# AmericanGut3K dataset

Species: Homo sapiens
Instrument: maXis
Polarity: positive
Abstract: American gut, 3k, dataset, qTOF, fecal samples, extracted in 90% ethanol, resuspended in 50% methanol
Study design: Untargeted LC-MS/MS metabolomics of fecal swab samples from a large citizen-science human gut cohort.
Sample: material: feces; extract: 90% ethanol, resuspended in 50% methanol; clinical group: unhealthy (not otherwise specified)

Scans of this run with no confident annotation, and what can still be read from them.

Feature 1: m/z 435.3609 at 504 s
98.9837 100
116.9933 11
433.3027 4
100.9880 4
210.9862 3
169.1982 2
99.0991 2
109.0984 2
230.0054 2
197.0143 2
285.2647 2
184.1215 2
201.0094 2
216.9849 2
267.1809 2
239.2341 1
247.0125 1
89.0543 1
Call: Tentatively Tris(2-ethylhexyl)phosphate, CCCCC(CC)COP(=O)(OCC(CC)CCCC)OCC(CC)CCCC (C24H51O4P, [M+H]+). (p = 0.66).
Peaks: 98.9837 = H4O4P+
Possible structures for C24H51O4P [M+H]+ (probability): Tris(2-ethylhexyl)phosphate, CCCCC(CC)COP(=O)(OCC(CC)CCCC)OCC(CC)CCCC: 0.66 | dodecyl dihexyl phosphate, CCCCCCCCCCCCOP(=O)(OCCCCCC)OCCCCCC: 0.05 | not listed: 0.29

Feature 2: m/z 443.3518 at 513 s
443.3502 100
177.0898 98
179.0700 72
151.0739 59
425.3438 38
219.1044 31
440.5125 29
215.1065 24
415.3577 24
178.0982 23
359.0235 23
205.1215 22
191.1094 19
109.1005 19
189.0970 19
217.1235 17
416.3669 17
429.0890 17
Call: Ion formula C29H47O3+; adduct and structure open.

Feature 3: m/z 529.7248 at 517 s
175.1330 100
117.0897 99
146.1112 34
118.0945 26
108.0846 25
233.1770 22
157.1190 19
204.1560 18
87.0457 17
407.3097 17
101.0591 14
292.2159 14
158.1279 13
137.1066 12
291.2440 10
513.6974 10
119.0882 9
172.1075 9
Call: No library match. No formula scored well. By mass alone: 158.1279 C7H16N3O+, 137.1066 C8H13N2+.

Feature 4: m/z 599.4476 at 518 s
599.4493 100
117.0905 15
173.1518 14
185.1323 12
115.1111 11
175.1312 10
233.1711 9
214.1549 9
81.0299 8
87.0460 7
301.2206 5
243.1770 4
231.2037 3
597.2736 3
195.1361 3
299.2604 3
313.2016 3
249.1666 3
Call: Best ion formula, uncertain: C32H64NaO8+. A better scan would help confirm this.

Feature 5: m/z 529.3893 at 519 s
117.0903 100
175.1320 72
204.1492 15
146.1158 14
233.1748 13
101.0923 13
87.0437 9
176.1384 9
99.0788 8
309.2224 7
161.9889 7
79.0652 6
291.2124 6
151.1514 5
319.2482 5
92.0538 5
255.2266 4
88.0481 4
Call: Best ion formula, uncertain: C33H53O5+. A better scan would help confirm this. (p = 0.81).
Peaks: 319.2482 = C17H35O5+ | 309.2224 = C22H29O+ | 233.1748 = C12H25O4+ | 204.1492 = C14H20O+• | 175.1320 = C9H19O3+ | 117.0903 = C6H13O2+ | 87.0437 = C4H7O2+

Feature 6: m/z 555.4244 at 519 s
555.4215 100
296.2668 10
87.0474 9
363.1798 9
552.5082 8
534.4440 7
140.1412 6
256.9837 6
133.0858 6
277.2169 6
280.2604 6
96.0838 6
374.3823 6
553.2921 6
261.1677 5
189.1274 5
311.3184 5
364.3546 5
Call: Ion formula C30H60NaO7+; adduct and structure open. A better scan would help confirm this.

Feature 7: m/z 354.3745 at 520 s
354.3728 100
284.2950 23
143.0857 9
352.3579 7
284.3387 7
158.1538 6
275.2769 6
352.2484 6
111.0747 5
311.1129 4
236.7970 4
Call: Ion formula C23H48NO+; adduct and structure open. A better scan would help confirm this.

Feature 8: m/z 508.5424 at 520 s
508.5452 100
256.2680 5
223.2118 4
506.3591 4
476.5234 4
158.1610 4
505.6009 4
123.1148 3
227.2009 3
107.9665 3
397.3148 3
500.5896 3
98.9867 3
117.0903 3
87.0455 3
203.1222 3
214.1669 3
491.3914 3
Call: Best ion formula, uncertain: C34H70NO+. A better scan would help confirm this.

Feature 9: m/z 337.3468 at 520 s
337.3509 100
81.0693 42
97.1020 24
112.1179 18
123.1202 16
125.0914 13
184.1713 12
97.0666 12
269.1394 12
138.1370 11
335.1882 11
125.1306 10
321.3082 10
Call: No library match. No formula scored well. By mass alone: 97.1020 C7H13+, 81.0693 C6H9+.

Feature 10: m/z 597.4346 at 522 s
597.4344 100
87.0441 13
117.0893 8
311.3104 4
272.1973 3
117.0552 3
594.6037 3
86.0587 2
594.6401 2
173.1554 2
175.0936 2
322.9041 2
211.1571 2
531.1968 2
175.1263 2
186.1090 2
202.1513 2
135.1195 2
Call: Best ion formula, uncertain: C32H62NaO8+. This ion alone may not settle the call.

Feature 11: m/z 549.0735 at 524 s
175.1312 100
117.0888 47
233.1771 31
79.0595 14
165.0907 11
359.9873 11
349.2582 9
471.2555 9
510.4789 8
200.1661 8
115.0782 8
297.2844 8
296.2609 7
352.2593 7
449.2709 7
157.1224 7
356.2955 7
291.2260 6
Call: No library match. No formula scored well. By mass alone: 157.1224 C9H17O2+.

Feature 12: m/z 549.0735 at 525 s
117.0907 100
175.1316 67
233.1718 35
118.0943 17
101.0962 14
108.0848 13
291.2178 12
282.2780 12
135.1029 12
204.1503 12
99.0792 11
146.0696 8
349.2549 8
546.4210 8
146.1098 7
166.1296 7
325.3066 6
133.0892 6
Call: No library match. No formula scored well. By mass alone: 101.0962 C6H13O+.

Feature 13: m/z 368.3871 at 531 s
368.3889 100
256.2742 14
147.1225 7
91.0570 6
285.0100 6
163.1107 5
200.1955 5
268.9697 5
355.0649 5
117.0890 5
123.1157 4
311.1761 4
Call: Ion formula C24H50NO+; adduct and structure open. A better scan would help confirm this.

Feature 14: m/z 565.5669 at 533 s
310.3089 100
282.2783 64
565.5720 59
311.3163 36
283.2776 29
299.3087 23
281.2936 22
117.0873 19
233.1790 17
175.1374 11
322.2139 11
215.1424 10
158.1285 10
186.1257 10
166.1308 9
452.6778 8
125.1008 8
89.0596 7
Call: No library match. Formula candidates: C36H73N2O2+ (42% of fragment height). By mass alone: 89.0596 C4H9O2+.

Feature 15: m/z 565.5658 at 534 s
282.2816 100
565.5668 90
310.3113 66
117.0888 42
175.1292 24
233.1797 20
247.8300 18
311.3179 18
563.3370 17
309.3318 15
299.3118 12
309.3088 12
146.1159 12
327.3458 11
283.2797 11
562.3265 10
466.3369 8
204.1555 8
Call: Best ion formula, uncertain: C36H73N2O2+.

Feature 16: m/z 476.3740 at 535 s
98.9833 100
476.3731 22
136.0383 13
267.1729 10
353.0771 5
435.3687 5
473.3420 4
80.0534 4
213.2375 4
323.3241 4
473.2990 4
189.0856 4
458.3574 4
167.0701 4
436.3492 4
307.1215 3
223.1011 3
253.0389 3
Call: Best ion formula, uncertain: C29H50NO4+. Some main peaks are unassigned, so the spectrum may be mixed.

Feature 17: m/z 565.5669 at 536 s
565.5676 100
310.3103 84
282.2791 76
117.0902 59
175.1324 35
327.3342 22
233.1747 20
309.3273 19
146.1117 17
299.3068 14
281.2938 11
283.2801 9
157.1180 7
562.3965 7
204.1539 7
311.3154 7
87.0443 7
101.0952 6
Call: [M+H]+ of C36H72N2O2; probably N-[2-(hexadecanoylamino)ethyl]octadecanamide, CCCCCCCCCCCCCCCCCC(=O)NCCNC(=O)CCCCCCCCCCCCCCC or a near isomer. (p = 0.76).
Peaks: 565.5676 = C36H73N2O2+ precursor | 327.3342 = C20H43N2O+ | 310.3103 = C20H40NO+ | 309.3273 = C20H41N2+ | 299.3068 = C18H39N2O+ | 282.2791 = C18H36NO+ | 281.2938 = C18H37N2+ | 117.0902 = C6H13O2+ | 101.0952 = C6H13O+ | 87.0443 = C4H7O2+
Possible structures for C36H72N2O2 [M+H]+ (probability): N-[2-(hexadecanoylamino)ethyl]octadecanamide, CCCCCCCCCCCCCCCCCC(=O)NCCNC(=O)CCCCCCCCCCCCCCC: 0.76 | not listed: 0.24

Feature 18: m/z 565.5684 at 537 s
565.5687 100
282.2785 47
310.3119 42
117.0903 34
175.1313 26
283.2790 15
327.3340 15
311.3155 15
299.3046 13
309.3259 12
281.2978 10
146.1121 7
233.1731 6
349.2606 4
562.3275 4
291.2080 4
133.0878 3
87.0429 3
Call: [M+H]+ of C36H72N2O2; probably N-[2-(hexadecanoylamino)ethyl]octadecanamide, CCCCCCCCCCCCCCCCCC(=O)NCCNC(=O)CCCCCCCCCCCCCCC or a near isomer.

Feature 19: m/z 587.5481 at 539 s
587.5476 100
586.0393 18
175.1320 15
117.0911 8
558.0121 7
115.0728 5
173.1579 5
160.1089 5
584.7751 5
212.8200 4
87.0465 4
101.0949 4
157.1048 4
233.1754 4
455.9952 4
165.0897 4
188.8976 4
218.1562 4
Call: Best ion formula, uncertain: C36H72N2NaO2+. This ion alone may not settle the call.

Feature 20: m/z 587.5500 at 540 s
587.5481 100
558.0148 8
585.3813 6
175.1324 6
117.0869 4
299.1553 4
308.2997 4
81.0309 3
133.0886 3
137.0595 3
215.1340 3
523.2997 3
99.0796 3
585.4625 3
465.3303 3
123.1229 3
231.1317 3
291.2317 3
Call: Best ion formula, uncertain: C36H72N2NaO2+. This ion alone may not settle the call.

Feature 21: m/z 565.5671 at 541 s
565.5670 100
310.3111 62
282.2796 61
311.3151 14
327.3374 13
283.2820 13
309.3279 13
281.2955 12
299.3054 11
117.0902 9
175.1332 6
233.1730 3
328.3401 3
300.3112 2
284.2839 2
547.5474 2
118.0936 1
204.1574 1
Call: [M+H]+ of C36H72N2O2; probably N-[2-(hexadecanoylamino)ethyl]octadecanamide, CCCCCCCCCCCCCCCCCC(=O)NCCNC(=O)CCCCCCCCCCCCCCC or a near isomer. Likely class: Fatty Acyls. (p = 0.72).
Peaks: 565.5670 = C36H73N2O2+ precursor | 327.3374 = C20H43N2O+ | 310.3111 = C20H40NO+ | 299.3054 = C18H39N2O+ | 282.2796 = C18H36NO+ | 281.2955 = C18H37N2+ | 117.0902 = C6H13O2+
Possible structures for C36H72N2O2 [M+H]+ (probability): N-[2-(hexadecanoylamino)ethyl]octadecanamide, CCCCCCCCCCCCCCCCCC(=O)NCCNC(=O)CCCCCCCCCCCCCCC: 0.72 | not listed: 0.28

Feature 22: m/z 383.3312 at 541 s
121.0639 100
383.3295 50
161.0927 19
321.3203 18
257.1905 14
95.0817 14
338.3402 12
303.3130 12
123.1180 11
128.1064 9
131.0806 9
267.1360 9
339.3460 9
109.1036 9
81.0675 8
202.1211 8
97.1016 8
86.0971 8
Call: Best ion formula, uncertain: C27H43O+. (p = 0.58).
Peaks: 383.3295 = C27H43O+ precursor | 257.1905 = C18H25O+ loss of C9H18 | 121.0639 = C8H9O+ | 97.1016 = C7H13+
Possible structures for C27H42O [M+H]+ (probability): CC(C)CCCC(C)C1CCC2C3CCC4=CC(=O)C=CC4(C)C3CCC12C: 0.10 | CC(C)CCCC(C)C1CCC2C3CC=C4C(=O)C=CCC4(C)C3CCC12C: 0.07 | CC(C)CCCC(C)C1CCC2C3CCC4=CC=CC(=O)C4(C)C3CCC12C: 0.07 | not listed: 0.76

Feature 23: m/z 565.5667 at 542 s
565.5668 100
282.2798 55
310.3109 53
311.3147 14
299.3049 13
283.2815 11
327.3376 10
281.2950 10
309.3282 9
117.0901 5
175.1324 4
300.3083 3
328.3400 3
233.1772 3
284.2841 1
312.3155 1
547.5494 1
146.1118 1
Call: [M+H]+ of C36H72N2O2; probably N-[2-(hexadecanoylamino)ethyl]octadecanamide, CCCCCCCCCCCCCCCCCC(=O)NCCNC(=O)CCCCCCCCCCCCCCC or a near isomer. Likely class: Fatty Acyls. (p = 0.73).
Peaks: 565.5668 = C36H73N2O2+ precursor | 327.3376 = C20H43N2O+ | 310.3109 = C20H40NO+ | 299.3049 = C18H39N2O+ | 282.2798 = C18H36NO+ | 281.2950 = C18H37N2+ | 117.0901 = C6H13O2+
Possible structures for C36H72N2O2 [M+H]+ (probability): N-[2-(hexadecanoylamino)ethyl]octadecanamide, CCCCCCCCCCCCCCCCCC(=O)NCCNC(=O)CCCCCCCCCCCCCCC: 0.73 | not listed: 0.27

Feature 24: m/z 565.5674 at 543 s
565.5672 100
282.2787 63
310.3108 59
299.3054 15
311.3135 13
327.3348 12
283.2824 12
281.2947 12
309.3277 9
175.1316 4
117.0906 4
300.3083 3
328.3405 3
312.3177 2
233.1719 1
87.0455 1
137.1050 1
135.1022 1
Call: [M+H]+ of C36H72N2O2; probably N-[2-(hexadecanoylamino)ethyl]octadecanamide, CCCCCCCCCCCCCCCCCC(=O)NCCNC(=O)CCCCCCCCCCCCCCC or a near isomer. (p = 0.73).
Peaks: 565.5672 = C36H73N2O2+ precursor | 327.3348 = C20H43N2O+ | 310.3108 = C20H40NO+ | 309.3277 = C20H41N2+ | 299.3054 = C18H39N2O+ | 282.2787 = C18H36NO+ | 281.2947 = C18H37N2+ | 117.0906 = C6H13O2+
Possible structures for C36H72N2O2 [M+H]+ (probability): N-[2-(hexadecanoylamino)ethyl]octadecanamide, CCCCCCCCCCCCCCCCCC(=O)NCCNC(=O)CCCCCCCCCCCCCCC: 0.73 | not listed: 0.27

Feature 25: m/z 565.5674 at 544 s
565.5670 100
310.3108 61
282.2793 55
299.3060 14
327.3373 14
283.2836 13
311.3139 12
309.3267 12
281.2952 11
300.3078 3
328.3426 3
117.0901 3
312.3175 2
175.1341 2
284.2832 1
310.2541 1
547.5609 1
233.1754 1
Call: [M+H]+ of C36H72N2O2; probably N-[2-(hexadecanoylamino)ethyl]octadecanamide, CCCCCCCCCCCCCCCCCC(=O)NCCNC(=O)CCCCCCCCCCCCCCC or a near isomer. Likely class: Fatty Acyls. (p = 0.73).
Peaks: 565.5670 = C36H73N2O2+ precursor | 327.3373 = C20H43N2O+ | 310.3108 = C20H40NO+ | 309.3267 = C20H41N2+ | 299.3060 = C18H39N2O+ | 282.2793 = C18H36NO+ | 281.2952 = C18H37N2+ | 117.0901 = C6H13O2+
Possible structures for C36H72N2O2 [M+H]+ (probability): N-[2-(hexadecanoylamino)ethyl]octadecanamide, CCCCCCCCCCCCCCCCCC(=O)NCCNC(=O)CCCCCCCCCCCCCCC: 0.73 | not listed: 0.27
